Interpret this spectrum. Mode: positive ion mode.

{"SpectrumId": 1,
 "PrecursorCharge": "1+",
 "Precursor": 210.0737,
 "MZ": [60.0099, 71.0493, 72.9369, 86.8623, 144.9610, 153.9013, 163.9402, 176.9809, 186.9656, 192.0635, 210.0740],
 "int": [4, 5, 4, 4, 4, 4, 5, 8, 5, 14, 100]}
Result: Ion formula C8H13NNaO4+; adduct and structure open. A better scan would help confirm this. Elutes at 3.3 min. CE 35.

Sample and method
Organism or sample type: Homo sapiens
Mass spectrometer: Thermo Orbitrap Fusion Lumos Tribrid
Material: pre-infusion CD19 CAR-T cells
Clinical group: leukemia
Method: reversed-phase positive mode
Sample: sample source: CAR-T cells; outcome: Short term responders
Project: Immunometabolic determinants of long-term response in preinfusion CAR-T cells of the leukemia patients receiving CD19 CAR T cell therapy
